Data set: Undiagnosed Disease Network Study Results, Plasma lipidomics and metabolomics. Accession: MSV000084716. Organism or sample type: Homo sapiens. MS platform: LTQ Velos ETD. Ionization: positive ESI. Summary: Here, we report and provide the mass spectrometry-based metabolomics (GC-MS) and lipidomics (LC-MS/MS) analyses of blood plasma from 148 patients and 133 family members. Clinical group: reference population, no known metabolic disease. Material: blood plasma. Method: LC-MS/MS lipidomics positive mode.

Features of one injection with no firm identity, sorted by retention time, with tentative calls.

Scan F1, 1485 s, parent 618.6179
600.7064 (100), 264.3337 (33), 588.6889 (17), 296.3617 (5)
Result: Reads as inorganic or metal-containing ion. Confidence 0.80.

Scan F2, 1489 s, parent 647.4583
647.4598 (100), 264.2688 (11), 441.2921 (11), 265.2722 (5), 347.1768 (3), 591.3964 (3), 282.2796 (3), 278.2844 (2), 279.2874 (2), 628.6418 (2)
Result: Likely formula C42H63O3P ([M+H]+, ion C42H64O3P+).

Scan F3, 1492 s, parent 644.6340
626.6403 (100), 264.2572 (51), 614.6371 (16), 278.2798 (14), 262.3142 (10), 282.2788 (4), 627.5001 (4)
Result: The ion is C43H82NO2+. This scan alone may not settle the call. Much of the strong signal is not assigned to this ion.

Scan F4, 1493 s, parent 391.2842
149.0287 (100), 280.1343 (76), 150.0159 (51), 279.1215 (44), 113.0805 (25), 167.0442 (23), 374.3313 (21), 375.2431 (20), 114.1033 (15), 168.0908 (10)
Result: Tentative composition C24H39O4+. Much of the strong signal is not assigned to this ion.

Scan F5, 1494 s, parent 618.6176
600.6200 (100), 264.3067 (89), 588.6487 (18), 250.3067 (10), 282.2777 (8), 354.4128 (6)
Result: The ion is C41H80NO2+. This scan alone may not settle the call. Much of the strong signal is not assigned to this ion.

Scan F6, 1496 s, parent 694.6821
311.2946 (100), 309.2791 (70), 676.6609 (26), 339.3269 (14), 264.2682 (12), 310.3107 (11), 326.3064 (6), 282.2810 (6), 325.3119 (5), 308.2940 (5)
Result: Formula candidates: C43H88N3O3+ (score 0.45, explains 57%).

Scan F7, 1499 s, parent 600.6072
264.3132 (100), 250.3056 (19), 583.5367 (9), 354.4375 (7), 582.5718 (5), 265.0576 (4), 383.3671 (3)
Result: Tentative composition C41H78NO+. This scan alone may not settle the call. Much of the strong signal is not assigned to this ion.

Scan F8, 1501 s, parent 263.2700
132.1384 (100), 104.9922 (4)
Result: Tentative composition C14H35N2O2+. Confidence 0.74.
Annotated peaks: 132.1384: C7H18NO+

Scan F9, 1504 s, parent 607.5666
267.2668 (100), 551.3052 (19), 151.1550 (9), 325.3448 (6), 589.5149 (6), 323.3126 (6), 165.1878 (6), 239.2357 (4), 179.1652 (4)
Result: Tentative composition C39H75O4+.

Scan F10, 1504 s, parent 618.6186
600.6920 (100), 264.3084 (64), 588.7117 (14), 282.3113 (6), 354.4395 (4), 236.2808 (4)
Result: Reads as inorganic or metal-containing ion. Confidence 0.80.

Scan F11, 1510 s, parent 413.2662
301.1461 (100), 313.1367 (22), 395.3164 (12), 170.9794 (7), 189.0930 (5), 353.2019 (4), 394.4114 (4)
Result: Tentative composition C24H38NaO4+. Much of the strong signal is not assigned to this ion.

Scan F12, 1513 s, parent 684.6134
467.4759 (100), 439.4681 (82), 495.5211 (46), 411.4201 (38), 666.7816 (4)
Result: The ion is C41H82NO6+. This scan alone may not settle the call.

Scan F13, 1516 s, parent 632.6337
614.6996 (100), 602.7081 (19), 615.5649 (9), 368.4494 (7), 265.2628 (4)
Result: Tentative composition C42H82NO2+. This scan alone may not settle the call. Much of the strong signal is not assigned to this ion.

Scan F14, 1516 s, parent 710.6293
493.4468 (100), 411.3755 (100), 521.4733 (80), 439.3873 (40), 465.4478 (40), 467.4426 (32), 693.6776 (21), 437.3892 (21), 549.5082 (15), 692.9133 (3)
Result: The ion is C43H84NO6+. This scan alone may not settle the call.

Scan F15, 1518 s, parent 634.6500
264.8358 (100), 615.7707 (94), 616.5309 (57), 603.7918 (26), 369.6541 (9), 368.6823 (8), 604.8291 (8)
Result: Reads as inorganic or metal-containing ion. Confidence 0.65.
